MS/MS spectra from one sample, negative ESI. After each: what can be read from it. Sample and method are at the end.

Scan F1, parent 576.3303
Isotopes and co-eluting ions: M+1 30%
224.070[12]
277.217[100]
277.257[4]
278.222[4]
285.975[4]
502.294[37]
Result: Ion C28H51NO9P-, likely [M+CH3COO]- of C26H48NO7P; structure open. Class: Glycerophospholipids. Retention 2.0 min. Collision energy 30.
Peak formulas, by exact mass: 224.070: C7H15NO5P- | 277.217: C18H29O2- | 502.294: C25H45NO7P- (loss of C3H6O2)

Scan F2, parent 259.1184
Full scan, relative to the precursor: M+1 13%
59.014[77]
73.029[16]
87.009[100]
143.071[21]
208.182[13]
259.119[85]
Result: Ion C12H19O6-, likely [M-H]- of C12H20O6; structure open. Retention 2.0 min. Collision energy 30.
Possible structures for C12H20O6 [M-H]- (probability): 8-[(2S,4S)-2,4-dihydroxy-3-oxooxolan-2-yl]octanoic acid, O=C(O)CCCCCCCC1(O)OCC(O)C1=O, p=8% | 6-prop-2-enoxy-1-prop-2-enylcyclohexane-1,2,3,4,5-pentol, C=CCOC1C(O)C(O)C(O)C(O)C1(O)CC=C, p=3% | not listed, p=89%
Peak formulas, by exact mass: 59.014: C2H3O2- | 73.029: C3H5O2- | 87.009: C3H3O3- | 143.071: C7H11O3- | 259.119: precursor

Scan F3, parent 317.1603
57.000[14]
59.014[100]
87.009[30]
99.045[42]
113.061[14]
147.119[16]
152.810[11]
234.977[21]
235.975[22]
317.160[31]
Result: Ion formula probably C15H25O7-. The spectrum may be mixed. Retention 2.0 min. Collision energy 30.
Peak formulas, by exact mass: 59.014: C2H3O2- | 87.009: C3H3O3- | 99.045: C5H7O2- | 113.061: C6H9O2- | 147.119: C11H15- | 317.160: precursor

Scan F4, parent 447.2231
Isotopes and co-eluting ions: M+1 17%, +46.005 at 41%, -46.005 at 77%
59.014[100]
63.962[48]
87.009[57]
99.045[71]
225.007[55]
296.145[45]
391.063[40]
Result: Ion formula probably C21H35O10-. Retention 2.0 min. Collision energy 30.
Peak formulas, by exact mass: 59.014: C2H3O2- | 87.009: C3H3O3- | 99.045: C5H7O2-

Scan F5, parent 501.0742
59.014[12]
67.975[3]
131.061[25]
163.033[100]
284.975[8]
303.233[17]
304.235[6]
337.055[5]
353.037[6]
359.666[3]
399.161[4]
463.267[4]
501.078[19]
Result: Unknown. The spectrum may be mixed. Retention 2.0 min. Collision energy 30.

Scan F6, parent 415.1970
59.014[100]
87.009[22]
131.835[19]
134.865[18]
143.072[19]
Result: The ion is C20H31O9-. This scan alone may not settle the call. The spectrum may be mixed. Retention 2.0 min. Collision energy 30.
Peak formulas, by exact mass: 59.014: C2H3O2- | 87.009: C3H3O3- | 143.072: C7H11O3-

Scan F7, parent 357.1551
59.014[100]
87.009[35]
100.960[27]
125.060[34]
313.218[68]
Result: Ion formula probably C17H25O8-. The spectrum may be mixed. Retention 2.0 min. Collision energy 30.
Peak formulas, by exact mass: 59.014: C2H3O2- | 87.009: C3H3O3-

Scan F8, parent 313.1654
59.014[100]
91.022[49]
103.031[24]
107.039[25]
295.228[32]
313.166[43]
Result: Ion formula probably C16H25O6-. This scan alone may not settle the call. The spectrum may be mixed. Retention 2.0 min. Collision energy 30.

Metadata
Organism: Caenorhabditis elegans
Acquired on: Thermo Orbitrap ID-X Tribrid
Sample metadata: medium: NGM plates with OP50, 51 mM NaCl; time: day 1 adult; genotype: osm-8(dr170) ptr-23(dr180) double mutant; method: negative mode lipidomics, C18; material: whole worms (day 1 adults); sample source: C.Elegans tissue
Project: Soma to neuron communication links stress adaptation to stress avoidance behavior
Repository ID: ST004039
